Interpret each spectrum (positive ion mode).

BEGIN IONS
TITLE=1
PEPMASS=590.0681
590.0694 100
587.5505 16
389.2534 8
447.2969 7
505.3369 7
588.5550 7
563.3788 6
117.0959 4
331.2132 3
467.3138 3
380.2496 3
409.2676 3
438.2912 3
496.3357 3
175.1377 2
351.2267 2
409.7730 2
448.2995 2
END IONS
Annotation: Likely inorganic or metal-containing ion. This scan alone may not settle the call. Confidence 0.78. RT = 607 s

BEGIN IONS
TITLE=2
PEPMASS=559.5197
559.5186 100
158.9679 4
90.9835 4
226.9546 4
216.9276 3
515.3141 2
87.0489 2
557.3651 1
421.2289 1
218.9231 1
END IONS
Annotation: Likely inorganic or metal-containing ion. Confidence 0.80. RT = 694 s

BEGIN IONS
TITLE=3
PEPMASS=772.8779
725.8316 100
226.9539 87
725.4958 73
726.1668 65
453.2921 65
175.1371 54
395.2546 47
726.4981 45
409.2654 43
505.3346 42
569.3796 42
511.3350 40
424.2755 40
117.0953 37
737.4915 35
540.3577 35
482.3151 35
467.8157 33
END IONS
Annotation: No annotation. RT = 712 s

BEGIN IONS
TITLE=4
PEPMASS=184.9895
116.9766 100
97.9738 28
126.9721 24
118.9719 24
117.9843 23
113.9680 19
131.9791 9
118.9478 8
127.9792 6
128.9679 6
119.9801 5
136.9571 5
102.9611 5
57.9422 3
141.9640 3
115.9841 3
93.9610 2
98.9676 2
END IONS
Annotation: Likely inorganic or metal-containing ion. Confidence 0.80. RT = 745 s

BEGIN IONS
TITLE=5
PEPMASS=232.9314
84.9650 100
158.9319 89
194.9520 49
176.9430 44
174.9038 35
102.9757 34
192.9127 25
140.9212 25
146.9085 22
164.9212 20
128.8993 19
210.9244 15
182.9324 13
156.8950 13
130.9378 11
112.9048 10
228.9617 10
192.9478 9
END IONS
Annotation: Likely inorganic or metal-containing ion. Confidence 0.80. RT = 748 s

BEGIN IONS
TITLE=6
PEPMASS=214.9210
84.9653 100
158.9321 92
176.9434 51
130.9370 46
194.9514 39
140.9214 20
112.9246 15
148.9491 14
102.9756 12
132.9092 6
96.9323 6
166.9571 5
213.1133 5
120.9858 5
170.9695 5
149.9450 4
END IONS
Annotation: Likely inorganic or metal-containing ion. Confidence 0.80. RT = 749 s

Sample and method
Species: Mus musculus
Acquired on: impact
Run details: infection phase: pre; time: day 0 post-infection; method: LC-MS C18 positive ESI, maXis Impact; latitude and longitude as deposited: 32.84 N, 117.26 W; health: Chagas disease (infected); extract: 50% methanol; treatment: Trypanosoma cruzi infection (CL+Luc); material: feces
Keywords: Chagas, fecal, Trypanosoma cruzi
MassIVE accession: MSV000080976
